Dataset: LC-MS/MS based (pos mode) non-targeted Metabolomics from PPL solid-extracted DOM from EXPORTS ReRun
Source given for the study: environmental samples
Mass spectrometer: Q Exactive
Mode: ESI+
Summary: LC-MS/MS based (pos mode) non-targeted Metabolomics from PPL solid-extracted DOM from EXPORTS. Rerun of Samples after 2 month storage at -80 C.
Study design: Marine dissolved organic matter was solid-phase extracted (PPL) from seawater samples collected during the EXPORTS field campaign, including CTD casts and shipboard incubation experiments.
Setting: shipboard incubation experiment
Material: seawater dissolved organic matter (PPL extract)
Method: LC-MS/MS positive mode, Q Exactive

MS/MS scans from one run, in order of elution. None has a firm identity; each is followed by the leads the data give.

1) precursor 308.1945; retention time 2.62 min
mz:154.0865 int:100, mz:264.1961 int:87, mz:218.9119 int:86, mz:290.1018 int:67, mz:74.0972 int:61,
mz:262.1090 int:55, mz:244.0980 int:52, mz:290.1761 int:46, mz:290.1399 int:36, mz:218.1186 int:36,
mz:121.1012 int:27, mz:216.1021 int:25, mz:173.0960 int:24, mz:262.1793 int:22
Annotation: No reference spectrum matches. No formula scored well. Low-mass fragments fit 154.0865 C8H12NO2+, 121.1012 C9H13+.

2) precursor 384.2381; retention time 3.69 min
mz:74.0971 int:100 = C4H12N+, mz:57.0706 int:10 = C4H9+, mz:303.1212 int:5, mz:331.1173 int:4, mz:349.1267 int:3,
mz:321.1330 int:3, mz:215.1065 int:3, mz:285.1486 int:2, mz:285.1116 int:2, mz:257.1171 int:2,
mz:93.0703 int:2, mz:320.1160 int:2
Annotation: Tentative composition C20H34NO6+.

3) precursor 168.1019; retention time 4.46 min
mz:168.1020 int:100 = C9H14NO2+ precursor, mz:98.9846 int:54, mz:70.0658 int:53 = C4H8N+ loss of C5H6O2, mz:153.0786 int:17 = C8H11NO2+•, mz:111.0808 int:6 = C7H11O+ loss of C2H3NO,
mz:127.0158 int:5, mz:112.1124 int:5 = C7H14N+ loss of C2O2, mz:138.0550 int:4 = C7H8NO2+ loss of C2H6, mz:140.1071 int:4 = C8H14NO+ loss of CO, mz:98.0972 int:4 = C6H12N+ loss of C3H2O2,
mz:69.0343 int:4 = C4H5O+ loss of C5H9NO, mz:116.9666 int:3, mz:83.0497 int:3 = C5H7O+ loss of C4H7NO, mz:55.0549 int:3 = C4H7+
Annotation: Composition C9H14NO2+; not identified further.

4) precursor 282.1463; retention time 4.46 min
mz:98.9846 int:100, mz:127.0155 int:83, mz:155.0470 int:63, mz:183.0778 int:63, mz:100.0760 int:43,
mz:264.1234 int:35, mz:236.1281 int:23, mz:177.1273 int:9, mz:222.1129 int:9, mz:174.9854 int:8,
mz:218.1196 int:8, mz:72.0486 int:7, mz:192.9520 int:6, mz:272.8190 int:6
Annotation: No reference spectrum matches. Formula candidates: C11H25NO5P+ 0.30. Low-mass fragments fit 100.0760 C5H10NO+.

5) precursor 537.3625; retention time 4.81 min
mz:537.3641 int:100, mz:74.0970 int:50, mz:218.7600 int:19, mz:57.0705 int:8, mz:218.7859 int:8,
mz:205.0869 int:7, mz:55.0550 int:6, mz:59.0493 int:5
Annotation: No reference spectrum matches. No formula scored well. Low-mass fragments fit 74.0970 C4H12N+, 59.0493 C3H7O+, 57.0705 C4H9+.

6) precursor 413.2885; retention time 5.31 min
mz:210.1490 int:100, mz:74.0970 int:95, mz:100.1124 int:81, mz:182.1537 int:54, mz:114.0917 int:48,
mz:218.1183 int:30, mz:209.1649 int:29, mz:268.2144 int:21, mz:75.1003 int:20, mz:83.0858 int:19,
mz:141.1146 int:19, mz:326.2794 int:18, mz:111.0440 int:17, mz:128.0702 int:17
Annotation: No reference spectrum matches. No formula scored well. Low-mass fragments fit 114.0917 C6H12NO+, 111.0440 C6H7O2+, 100.1124 C6H14N+, 83.0858 C6H11+, 74.0970 C4H12N+.

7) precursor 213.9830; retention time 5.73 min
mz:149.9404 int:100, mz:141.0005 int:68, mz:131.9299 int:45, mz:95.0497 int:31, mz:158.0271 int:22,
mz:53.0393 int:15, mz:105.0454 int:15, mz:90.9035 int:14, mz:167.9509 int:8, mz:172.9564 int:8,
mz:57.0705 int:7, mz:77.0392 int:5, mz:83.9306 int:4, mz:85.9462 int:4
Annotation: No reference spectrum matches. No formula scored well.

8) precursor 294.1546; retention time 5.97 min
mz:157.0497 int:100 = C7H9O4+, mz:218.9696 int:31, mz:203.0907 int:11, mz:133.0490 int:8 = C5H9O4+, mz:74.0967 int:8,
mz:109.1012 int:7 = C8H13+, mz:121.1008 int:6 = C9H13+, mz:276.1266 int:6, mz:248.1345 int:6, mz:95.0860 int:6 = C7H11+,
mz:127.0373 int:6
Annotation: Likely Triethyl citrate, CCOC(=O)CC(O)(CC(=O)OCC)C(=O)OCC (C12H20O7, [M+NH4]+). Likely class: Carboxylic acids and derivatives.
Chance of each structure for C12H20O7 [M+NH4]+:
Triethyl citrate, CCOC(=O)CC(O)(CC(=O)OCC)C(=O)OCC 0.82
other 0.18

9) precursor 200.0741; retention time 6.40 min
mz:119.0606 int:100, mz:155.0162 int:73 = C7H7O2S+ loss of C2H7N, mz:109.0652 int:52 = C7H9O+ loss of C2H5NOS, mz:91.0548 int:44 = C7H7+, mz:128.9509 int:20,
mz:146.9613 int:18, mz:135.9455 int:10, mz:55.9351 int:10, mz:65.0392 int:8 = C5H5+, mz:153.9556 int:6,
mz:158.9616 int:5, mz:67.0549 int:4, mz:74.0971 int:4, mz:176.9718 int:3
Annotation: Composition C9H14NO2S+; not identified further. Likely class: Benzene and substituted derivatives.

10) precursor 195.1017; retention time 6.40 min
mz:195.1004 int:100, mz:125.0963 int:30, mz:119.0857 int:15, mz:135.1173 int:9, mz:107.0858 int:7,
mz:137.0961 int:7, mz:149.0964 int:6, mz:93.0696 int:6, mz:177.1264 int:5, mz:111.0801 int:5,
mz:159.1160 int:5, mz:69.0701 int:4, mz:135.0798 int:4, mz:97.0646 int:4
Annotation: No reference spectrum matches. Formula candidates: C11H15O3+ 0.92. Assuming C11H15O3+: fragment formulas: 149.0964 C10H13O+, 137.0961 C9H13O+, 125.0963 C8H13O+, 119.0857 C9H11+, 111.0801 C7H11O+, 107.0858 C8H11+, 97.0646 C6H9O+, 93.0696 C7H9+, 69.0701 C5H9+. Losses from the precursor: CH2O2 to 149.0964, C2H4O2 to 135.0798.

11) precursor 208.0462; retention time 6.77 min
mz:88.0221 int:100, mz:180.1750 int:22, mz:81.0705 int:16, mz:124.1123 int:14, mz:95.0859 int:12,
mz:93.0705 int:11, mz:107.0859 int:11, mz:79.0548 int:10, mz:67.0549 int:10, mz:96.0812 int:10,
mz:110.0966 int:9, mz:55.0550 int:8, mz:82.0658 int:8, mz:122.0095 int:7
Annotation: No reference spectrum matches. Formula candidates: C7H14NO2S2+ 0.52. If right, neutral C7H13NO2S2, [M+H]+. Assuming C7H14NO2S2+: peaks explained: 122.0095 C3H8NS2+, 110.0966 C7H12N+, 96.0812 C6H10N+, 95.0859 C7H11+, 93.0705 C7H9+, 88.0221 C3H6NS+, 82.0658 C5H8N+, 81.0705 C6H9+, 79.0548 C6H7+, 67.0549 C5H7+, 55.0550 C4H7+.

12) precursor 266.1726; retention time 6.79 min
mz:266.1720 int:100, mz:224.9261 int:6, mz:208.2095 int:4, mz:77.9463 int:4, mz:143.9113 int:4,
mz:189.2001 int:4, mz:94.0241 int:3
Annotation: Composition C13H25NNaO3+; not identified further. Another ion of the same compound would help confirm this.

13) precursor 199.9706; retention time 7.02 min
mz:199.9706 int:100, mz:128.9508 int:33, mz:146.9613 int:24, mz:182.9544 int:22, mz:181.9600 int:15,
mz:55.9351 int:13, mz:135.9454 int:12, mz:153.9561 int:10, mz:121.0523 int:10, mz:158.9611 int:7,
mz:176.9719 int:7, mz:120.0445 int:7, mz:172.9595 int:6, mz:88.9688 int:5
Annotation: Likely iron adduct ion: FeC5H8N2OS+.

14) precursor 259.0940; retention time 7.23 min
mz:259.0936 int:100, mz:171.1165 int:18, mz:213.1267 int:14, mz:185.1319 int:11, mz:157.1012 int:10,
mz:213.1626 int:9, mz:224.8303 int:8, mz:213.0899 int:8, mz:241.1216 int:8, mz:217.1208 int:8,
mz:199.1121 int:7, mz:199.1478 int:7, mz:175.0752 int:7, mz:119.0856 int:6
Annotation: Likely formula C13H16O4 ([M+Na]+, ion C13H16NaO4+).

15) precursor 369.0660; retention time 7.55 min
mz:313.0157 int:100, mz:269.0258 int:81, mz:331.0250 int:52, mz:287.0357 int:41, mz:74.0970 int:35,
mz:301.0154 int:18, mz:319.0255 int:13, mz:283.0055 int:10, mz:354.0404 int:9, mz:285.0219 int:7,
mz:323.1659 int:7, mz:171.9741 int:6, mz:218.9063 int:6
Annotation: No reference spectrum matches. Formula candidates: C16H15ClFN2O5+ 0.19. Low-mass fragments fit 74.0970 C4H12N+.

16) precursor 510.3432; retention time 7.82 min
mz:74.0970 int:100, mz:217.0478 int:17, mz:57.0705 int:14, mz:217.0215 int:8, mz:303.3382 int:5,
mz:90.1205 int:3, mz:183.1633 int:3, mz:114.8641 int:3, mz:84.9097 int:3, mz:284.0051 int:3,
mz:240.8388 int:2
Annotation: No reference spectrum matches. No formula scored well. Low-mass fragments fit 74.0970 C4H12N+, 57.0705 C4H9+.

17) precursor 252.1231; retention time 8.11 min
mz:196.0605 int:100 = C9H10NO4+ loss of C4H8, mz:224.0918 int:78 = C11H14NO4+ loss of C2H4, mz:252.1230 int:55 = C13H18NO4+ precursor, mz:178.0499 int:3
Annotation: Likely CCOC(=O)c1cc(C(=O)OCC)c(C)nc1C (C13H17NO4, [M+H]+). Likely class: Pyridines and derivatives.
Chance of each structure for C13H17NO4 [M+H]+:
CCOC(=O)c1cc(C(=O)OCC)c(C)nc1C 0.73
diethyl 2-ethylpyridine-3,5-dicarboxylate, CCOC(=O)c1cnc(CC)c(C(=O)OCC)c1 0.08
other 0.19

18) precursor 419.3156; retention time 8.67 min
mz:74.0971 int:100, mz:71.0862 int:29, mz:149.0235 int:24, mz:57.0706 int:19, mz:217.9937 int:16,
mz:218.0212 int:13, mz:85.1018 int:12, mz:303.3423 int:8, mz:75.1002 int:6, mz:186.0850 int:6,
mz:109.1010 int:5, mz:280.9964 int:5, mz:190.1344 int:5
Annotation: Likely formula C26H42O4 ([M+H]+, ion C26H43O4+). Some main peaks are unassigned, so the spectrum may be mixed.

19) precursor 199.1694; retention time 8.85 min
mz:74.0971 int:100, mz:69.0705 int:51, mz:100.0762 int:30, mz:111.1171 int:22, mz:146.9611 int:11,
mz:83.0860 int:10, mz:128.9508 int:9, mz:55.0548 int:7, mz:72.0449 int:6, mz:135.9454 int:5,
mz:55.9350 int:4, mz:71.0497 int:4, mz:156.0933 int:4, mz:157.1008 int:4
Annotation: Composition C12H23O2+; not identified further. Some main peaks are unassigned, so the spectrum may be mixed.

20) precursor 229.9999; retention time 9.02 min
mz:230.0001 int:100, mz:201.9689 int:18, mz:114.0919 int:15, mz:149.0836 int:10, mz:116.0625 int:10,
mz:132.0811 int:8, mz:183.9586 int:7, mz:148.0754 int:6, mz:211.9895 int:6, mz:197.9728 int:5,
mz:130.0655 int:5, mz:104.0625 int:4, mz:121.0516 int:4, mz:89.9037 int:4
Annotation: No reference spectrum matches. No formula scored well. Losses from the precursor: H2O to 211.9895, C2H4 to 201.9689, C2H6O to 183.9586.

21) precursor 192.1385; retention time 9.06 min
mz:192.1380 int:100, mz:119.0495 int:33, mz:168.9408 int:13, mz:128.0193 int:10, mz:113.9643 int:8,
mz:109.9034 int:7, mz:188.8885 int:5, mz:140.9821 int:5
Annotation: Tentative composition C12H18NO+. Another ion of the same compound would help confirm this.

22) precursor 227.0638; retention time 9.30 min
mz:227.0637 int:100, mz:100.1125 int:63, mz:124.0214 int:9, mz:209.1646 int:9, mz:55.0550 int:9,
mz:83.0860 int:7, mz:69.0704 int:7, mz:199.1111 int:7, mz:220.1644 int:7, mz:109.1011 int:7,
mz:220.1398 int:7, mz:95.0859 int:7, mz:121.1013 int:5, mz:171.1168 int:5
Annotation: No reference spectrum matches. No formula scored well.

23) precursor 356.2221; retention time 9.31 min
mz:74.0971 int:100 = C4H12N+, mz:220.2452 int:16, mz:57.0705 int:11 = C4H9+, mz:70.0658 int:6 = C4H8N+, mz:156.2038 int:5,
mz:181.1120 int:4
Annotation: Tentative composition C22H30NO3+.

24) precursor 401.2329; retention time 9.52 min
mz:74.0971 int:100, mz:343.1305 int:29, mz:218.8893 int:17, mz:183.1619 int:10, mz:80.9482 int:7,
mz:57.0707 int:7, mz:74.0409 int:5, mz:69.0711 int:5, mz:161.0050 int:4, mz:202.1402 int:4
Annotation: Composition C24H33O5+; not identified further. A better scan would help confirm this. Some main peaks are unassigned, so the spectrum may be mixed.

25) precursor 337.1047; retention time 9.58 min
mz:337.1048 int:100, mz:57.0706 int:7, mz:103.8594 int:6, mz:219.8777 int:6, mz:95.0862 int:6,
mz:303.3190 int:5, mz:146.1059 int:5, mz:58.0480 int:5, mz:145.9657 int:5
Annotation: Composition C18H18NaO5+; not identified further. Another ion of the same compound would help confirm this.

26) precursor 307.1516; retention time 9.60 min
mz:307.1516 int:100 = C15H24NaO5+ precursor, mz:181.0643 int:18, mz:155.0851 int:15 = C12H11+, mz:198.0908 int:12, mz:107.0855 int:8 = C8H11+,
mz:109.1013 int:7 = C8H13+, mz:81.0705 int:7 = C6H9+, mz:57.0707 int:6 = C4H9+, mz:261.0276 int:6, mz:147.0806 int:6 = C10H11O+,
mz:95.0862 int:6 = C7H11+, mz:71.0858 int:6 = C5H11+, mz:83.0860 int:6 = C6H11+, mz:123.0800 int:6 = C8H11O+
Annotation: Tentative composition C15H24NaO5+. The call may need more than this one scan.

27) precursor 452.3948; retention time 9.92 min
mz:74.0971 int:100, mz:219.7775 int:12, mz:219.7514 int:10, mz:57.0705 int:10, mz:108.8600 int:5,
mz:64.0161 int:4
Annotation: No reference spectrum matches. No formula scored well. Low-mass fragments fit 74.0971 C4H12N+, 57.0705 C4H9+.

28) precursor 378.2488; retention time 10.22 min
mz:74.0970 int:100 = C4H12N+, mz:242.9906 int:23, mz:57.0707 int:11 = C4H9+
Annotation: Tentative composition C18H36NO7+.

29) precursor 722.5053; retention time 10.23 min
mz:89.0602 int:100 = C4H9O2+, mz:133.0862 int:55 = C6H13O3+, mz:71.0862 int:40 = C5H11+, mz:57.0706 int:25 = C4H9+, mz:85.1016 int:22 = C6H13+,
mz:291.2312 int:20, mz:247.2045 int:20, mz:87.0446 int:17 = C4H7O2+, mz:121.0650 int:17 = C8H9O+, mz:147.0808 int:9 = C10H11O+,
mz:135.0807 int:8 = C9H11O+, mz:177.1120 int:6 = C8H17O4+, mz:163.1118 int:5 = C11H15O+, mz:696.1534 int:5
Annotation: [M+NH4]+ of C37H68O12; a weak lead is CCCCCCCCCc1ccc(OCCOCCOCCOCCOCCOCCOCCOCCOCCOCCOCCO)cc1 or something close to it. Likely class: Phenol ethers.
Chance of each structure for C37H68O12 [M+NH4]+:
CCCCCCCCCc1ccc(OCCOCCOCCOCCOCCOCCOCCOCCOCCOCCOCCO)cc1 0.37
CCCCCCC(C)(C)c1ccc(OCCOCCOCCOCCOCCOCCOCCOCCOCCOCCOCCO)cc1 0.11
CCC(C)CCC(CC)c1ccc(OCCOCCOCCOCCOCCOCCOCCOCCOCCOCCOCCO)cc1 0.06
other 0.46
